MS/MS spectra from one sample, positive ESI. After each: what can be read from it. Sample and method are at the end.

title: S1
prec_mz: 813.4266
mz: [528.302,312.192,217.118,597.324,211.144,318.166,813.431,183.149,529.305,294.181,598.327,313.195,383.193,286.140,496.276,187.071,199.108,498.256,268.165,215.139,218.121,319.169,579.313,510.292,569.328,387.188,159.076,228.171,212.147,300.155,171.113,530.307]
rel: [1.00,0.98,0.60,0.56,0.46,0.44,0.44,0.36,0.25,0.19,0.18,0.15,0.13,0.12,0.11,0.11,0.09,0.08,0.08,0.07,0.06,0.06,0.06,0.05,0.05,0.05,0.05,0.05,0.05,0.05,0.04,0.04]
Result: Ion C36H61N8O13+, likely [M+H]+ of C36H60N8O13; structure open. Confidence 0.81. tR 271 s.
Peak assignments: 159.076 C6H11N2O3+; 171.113 C8H15N2O2+; 183.149 C10H19N2O+; 199.108 C9H15N2O3+; 211.144 C11H19N2O2+; 215.139 C10H19N2O3+; 813.431 precursor

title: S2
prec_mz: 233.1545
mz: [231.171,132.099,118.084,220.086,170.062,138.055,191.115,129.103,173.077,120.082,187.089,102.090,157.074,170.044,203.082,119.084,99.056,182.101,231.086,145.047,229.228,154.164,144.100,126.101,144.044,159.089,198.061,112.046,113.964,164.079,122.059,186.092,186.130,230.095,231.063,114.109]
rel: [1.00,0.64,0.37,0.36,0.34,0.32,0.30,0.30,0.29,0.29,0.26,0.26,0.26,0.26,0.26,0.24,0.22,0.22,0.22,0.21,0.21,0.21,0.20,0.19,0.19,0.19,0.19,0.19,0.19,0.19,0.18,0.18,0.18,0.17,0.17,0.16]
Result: No confident formula. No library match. tR 273 s.

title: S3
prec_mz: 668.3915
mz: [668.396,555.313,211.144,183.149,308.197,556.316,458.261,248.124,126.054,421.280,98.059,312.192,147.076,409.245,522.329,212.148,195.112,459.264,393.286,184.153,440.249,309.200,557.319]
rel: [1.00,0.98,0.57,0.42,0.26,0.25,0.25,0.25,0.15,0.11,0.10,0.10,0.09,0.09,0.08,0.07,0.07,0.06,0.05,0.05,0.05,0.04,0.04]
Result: Tentatively CCC(C)C(N)C(=O)N1CCCC1C(=O)N1CCCC1C(=O)NC(CC(C)C)C(=O)NC(C(=O)NC(CCC(N)=O)C(=O)O)C(C)O or a related isomer (C31H53N7O9, [M+H]+). Class: Polypeptides. Confidence 0.52. tR 271 s.
Structure candidates for C31H53N7O9 [M+H]+, most likely first: 0.24 CCC(C)C(N)C(=O)N1CCCC1C(=O)N1CCCC1C(=O)NC(CC(C)C)C(=O)NC(C(=O)NC(CCC(N)=O)C(=O)O)C(C)O; 0.76 not listed
Peak assignments: 98.059 C5H8NO+; 126.054 C6H8NO2+; 147.076 C5H11N2O3+; 183.149 C10H19N2O+; 195.112 C10H15N2O2+; 211.144 C11H19N2O2+; 440.249 C20H34N5O6+; 522.329 C26H44N5O6+; 668.396 precursor

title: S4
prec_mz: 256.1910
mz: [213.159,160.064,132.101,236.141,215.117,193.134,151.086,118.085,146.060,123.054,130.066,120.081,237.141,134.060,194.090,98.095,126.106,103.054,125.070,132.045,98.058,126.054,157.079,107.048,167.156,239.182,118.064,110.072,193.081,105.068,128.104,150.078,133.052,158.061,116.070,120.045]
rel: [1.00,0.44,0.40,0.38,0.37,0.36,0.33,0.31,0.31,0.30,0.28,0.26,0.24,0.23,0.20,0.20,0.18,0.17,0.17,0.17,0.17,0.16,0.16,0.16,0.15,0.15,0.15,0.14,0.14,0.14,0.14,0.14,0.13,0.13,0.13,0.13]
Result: Low-mass fragments fit 118.085 C5H12NO2+, 116.070 C5H10NO2+, 98.095 C6H12N+. No confident formula. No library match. tR 269 s.

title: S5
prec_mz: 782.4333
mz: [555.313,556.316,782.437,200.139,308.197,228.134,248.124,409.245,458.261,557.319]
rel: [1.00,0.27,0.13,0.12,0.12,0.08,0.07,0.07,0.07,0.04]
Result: Tentatively CCC(C)C(NC(=O)C(N)CC(N)=O)C(=O)N1CCCC1C(=O)N1CCCC1C(=O)NC(CC(C)C)C(=O)NC(C(=O)NC(CCC(N)=O)C(=O)O)C(C)O or a related isomer (C35H59N9O11, [M+H]+). Class: Polypeptides. Confidence 0.52. tR 278 s.
Structure candidates for C35H59N9O11 [M+H]+, most likely first: 0.26 CCC(C)C(NC(=O)C(N)CC(N)=O)C(=O)N1CCCC1C(=O)N1CCCC1C(=O)NC(CC(C)C)C(=O)NC(C(=O)NC(CCC(N)=O)C(=O)O)C(C)O; 0.74 not listed
Peak assignments: 200.139 C9H18N3O2+; 228.134 C10H18N3O3+; 782.437 precursor

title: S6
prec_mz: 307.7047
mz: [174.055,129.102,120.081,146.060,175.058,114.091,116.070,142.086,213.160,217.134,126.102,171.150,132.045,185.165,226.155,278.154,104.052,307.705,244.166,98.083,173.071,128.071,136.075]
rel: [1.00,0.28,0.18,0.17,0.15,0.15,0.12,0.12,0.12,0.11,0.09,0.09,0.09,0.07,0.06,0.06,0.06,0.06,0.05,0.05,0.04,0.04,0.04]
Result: No confident formula. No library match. tR 270 s.

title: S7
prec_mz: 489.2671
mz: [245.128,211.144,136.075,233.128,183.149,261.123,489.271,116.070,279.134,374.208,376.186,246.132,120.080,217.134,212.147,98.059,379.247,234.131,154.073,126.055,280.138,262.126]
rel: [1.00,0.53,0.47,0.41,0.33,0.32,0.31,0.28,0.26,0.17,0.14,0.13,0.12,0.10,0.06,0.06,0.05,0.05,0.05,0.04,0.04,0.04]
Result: Tentatively CC(C)CC(N)C(=O)N1CCCC1C(=O)NC(Cc1ccc(O)cc1)C(=O)N1CCCC1C(=O)O or a related isomer (C25H36N4O6, [M+H]+). Class: Polypeptides. Confidence 0.52. tR 278 s.
Structure candidates for C25H36N4O6 [M+H]+, most likely first: 0.18 CC(C)CC(N)C(=O)N1CCCC1C(=O)NC(Cc1ccc(O)cc1)C(=O)N1CCCC1C(=O)O; 0.04 CCC(C)C(N)C(=O)N1CCCC1C(=O)NC(Cc1ccc(O)cc1)C(=O)N1CCCC1C(=O)O (in silico); 0.78 not listed
Peak assignments: 98.059 C5H8NO+; 116.070 C5H10NO2+; 126.055 C6H8NO2+; 136.075 C8H10NO+; 183.149 C10H19N2O+; 211.144 C11H19N2O2+; 217.134 C13H17N2O+; 489.271 precursor

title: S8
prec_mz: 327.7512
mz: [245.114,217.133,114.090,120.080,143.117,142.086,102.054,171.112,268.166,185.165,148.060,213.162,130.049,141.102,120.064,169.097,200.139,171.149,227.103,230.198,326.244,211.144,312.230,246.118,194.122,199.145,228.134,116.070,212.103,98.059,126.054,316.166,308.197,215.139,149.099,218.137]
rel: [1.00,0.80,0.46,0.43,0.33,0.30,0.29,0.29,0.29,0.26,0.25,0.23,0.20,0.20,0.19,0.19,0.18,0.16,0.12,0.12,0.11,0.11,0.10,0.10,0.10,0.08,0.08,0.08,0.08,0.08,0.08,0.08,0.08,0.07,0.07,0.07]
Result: Low-mass fragments fit 120.064 C4H10NO3+, 116.070 C5H10NO2+, 102.054 C4H8NO2+. No confident formula. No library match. tR 285 s.

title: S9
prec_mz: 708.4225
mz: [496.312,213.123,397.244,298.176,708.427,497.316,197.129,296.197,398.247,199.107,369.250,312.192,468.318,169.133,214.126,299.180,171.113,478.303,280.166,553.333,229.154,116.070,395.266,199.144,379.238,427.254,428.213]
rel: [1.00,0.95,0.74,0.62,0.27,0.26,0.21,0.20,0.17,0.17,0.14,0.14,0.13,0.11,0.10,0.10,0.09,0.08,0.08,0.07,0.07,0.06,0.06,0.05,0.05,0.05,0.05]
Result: [M+H]+ of C34H57N7O9; probably CC(C)C(NC(=O)C(NC(=O)C1CCCN1C(=O)C(N)C(C)O)C(C)C)C(=O)NC(C(=O)N1CCCC1C(=O)N1CCCC1C(=O)O)C(C)C or a near isomer. Class: Polypeptides. Confidence 0.78. tR 286 s.
Structure candidates for C34H57N7O9 [M+H]+, most likely first: 0.78 CC(C)C(NC(=O)C(NC(=O)C1CCCN1C(=O)C(N)C(C)O)C(C)C)C(=O)NC(C(=O)N1CCCC1C(=O)N1CCCC1C(=O)O)C(C)C; 0.22 not listed
Peak assignments: 116.070 C5H10NO2+; 169.133 C9H17N2O+; 171.113 C8H15N2O2+; 197.129 C10H17N2O2+; 199.107 C9H15N2O3+; 199.144 C10H19N2O2+; 213.123 C10H17N2O3+; 229.154 C11H21N2O3+; 708.427 precursor

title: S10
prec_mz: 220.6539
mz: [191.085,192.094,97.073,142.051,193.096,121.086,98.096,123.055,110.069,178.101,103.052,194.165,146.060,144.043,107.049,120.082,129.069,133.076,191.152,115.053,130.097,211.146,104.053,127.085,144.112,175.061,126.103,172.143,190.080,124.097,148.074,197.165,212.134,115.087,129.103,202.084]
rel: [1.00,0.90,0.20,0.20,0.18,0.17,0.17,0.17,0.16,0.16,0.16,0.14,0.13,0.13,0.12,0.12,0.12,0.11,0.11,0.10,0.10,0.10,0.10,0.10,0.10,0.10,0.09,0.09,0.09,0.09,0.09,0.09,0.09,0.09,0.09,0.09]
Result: No confident formula. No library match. tR 283 s.

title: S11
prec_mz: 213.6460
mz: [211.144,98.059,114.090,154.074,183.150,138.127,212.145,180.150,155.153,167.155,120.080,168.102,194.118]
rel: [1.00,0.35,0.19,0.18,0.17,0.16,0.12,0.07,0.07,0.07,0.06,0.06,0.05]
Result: No confident formula. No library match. tR 273 s.

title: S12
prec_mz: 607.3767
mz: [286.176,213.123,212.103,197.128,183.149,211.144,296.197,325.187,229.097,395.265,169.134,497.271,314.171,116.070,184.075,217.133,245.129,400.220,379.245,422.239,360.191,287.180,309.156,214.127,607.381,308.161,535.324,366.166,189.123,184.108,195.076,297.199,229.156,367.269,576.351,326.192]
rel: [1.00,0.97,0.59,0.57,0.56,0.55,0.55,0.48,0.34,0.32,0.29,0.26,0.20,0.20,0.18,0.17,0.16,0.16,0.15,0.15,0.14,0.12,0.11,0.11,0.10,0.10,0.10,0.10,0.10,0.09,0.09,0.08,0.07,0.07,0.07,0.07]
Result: Tentatively CC(C)C(NC(=O)C1CCCN1)C(=O)NC(C(=O)NC(C(=O)N1CCCC1C(=O)N1CCCC1C(=O)O)C(C)C)C(C)C or a related isomer (C30H50N6O7, [M+H]+). Class: Polypeptides. Confidence 0.51. tR 280 s.
Structure candidates for C30H50N6O7 [M+H]+, most likely first: 0.21 CC(C)C(NC(=O)C1CCCN1)C(=O)NC(C(=O)NC(C(=O)N1CCCC1C(=O)N1CCCC1C(=O)O)C(C)C)C(C)C; 0.06 CC(C)C(N)C(=O)N1CCCC1C(=O)NC(C(=O)NC(C(=O)N1CCCC1C(=O)N1CCCC1C(=O)O)C(C)C)C(C)C (in silico); 0.73 not listed
Peak assignments: 116.070 C5H10NO2+; 169.134 C9H17N2O+; 183.149 C10H19N2O+; 184.075 C12H10NO+; 184.108 C8H14N3O2+; 189.123 C8H17N2O3+; 195.076 C9H11N2O3+; 197.128 C10H17N2O2+; 211.144 C11H19N2O2+; 213.123 C10H17N2O3+; 217.133 C13H17N2O+; 229.097 C13H13N2O2+; 360.191 C19H26N3O4+; 366.166 C17H24N3O6+; 422.239 C20H32N5O5+; 535.324 C26H43N6O6+ (loss of C4H8O); 607.381 precursor

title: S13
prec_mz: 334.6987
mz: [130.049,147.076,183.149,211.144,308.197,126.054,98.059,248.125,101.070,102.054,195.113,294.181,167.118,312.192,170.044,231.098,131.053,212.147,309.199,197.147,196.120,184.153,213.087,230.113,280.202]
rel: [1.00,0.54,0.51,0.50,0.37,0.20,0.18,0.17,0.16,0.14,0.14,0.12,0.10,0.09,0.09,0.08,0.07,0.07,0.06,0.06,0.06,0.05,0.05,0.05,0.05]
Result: Low-mass fragments fit 102.054 C4H8NO2+, 101.070 C4H9N2O+. No confident formula. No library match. tR 274 s.

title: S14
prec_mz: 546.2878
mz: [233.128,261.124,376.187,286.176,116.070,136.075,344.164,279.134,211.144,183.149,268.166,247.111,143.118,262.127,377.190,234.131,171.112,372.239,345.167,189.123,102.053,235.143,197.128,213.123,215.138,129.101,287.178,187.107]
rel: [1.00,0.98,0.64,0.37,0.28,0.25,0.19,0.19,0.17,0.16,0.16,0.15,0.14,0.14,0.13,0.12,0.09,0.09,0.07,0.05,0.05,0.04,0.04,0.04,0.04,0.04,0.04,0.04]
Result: Tentatively CC(N)C(=O)NC(C(=O)N1CCCC1C(=O)NC(Cc1ccc(O)cc1)C(=O)N1CCCC1C(=O)O)C(C)C or a related isomer (C27H39N5O7, [M+H]+). Class: Polypeptides. Confidence 0.51. tR 267 s.
Peak assignments: 102.053 C4H8NO2+; 116.070 C5H10NO2+; 129.101 C6H13N2O+; 136.075 C8H10NO+; 143.118 C7H15N2O+; 171.112 C8H15N2O2+; 183.149 C10H19N2O+; 187.107 C8H15N2O3+; 189.123 C8H17N2O3+; 197.128 C10H17N2O2+; 211.144 C11H19N2O2+; 213.123 C10H17N2O3+; 215.138 C10H19N2O3+; 235.143 C13H19N2O2+; 247.111 C18H15O+

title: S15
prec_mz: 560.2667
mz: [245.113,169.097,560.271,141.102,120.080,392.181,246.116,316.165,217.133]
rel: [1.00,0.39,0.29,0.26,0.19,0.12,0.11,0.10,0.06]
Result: [M+H]+ of C27H37N5O8; probably CC(N)C(=O)N1CCCC1C(=O)NC(Cc1ccccc1)C(=O)N1CCCC1C(=O)NC(CCC(=O)O)C(=O)O or a near isomer. Class: Polypeptides. Confidence 0.78. tR 266 s.
Structure candidates for C27H37N5O8 [M+H]+, most likely first: 0.78 CC(N)C(=O)N1CCCC1C(=O)NC(Cc1ccccc1)C(=O)N1CCCC1C(=O)NC(CCC(=O)O)C(=O)O; 0.22 not listed
Peak assignments: 141.102 C7H13N2O+; 169.097 C8H13N2O2+; 217.133 C13H17N2O+; 560.271 precursor

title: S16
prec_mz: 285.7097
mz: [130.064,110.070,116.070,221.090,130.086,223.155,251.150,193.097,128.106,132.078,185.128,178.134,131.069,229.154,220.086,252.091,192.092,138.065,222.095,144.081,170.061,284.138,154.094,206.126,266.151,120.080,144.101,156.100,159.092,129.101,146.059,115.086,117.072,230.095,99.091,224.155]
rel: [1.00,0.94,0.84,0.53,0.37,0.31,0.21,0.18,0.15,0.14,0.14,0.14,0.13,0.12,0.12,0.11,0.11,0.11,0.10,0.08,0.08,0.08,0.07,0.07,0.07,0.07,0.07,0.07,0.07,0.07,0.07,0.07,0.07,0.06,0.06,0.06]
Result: No confident formula. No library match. tR 286 s.

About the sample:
Species: Photorhabdus or Xenorhabdus
Acquired on: impact
Preparation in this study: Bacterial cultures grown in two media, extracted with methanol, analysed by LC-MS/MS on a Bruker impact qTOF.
Extract: methanol
Material: bacterial culture extract
Method: Bruker impact qTOF LC-MS/MS
Dataset: PhotoXeno Thai screen
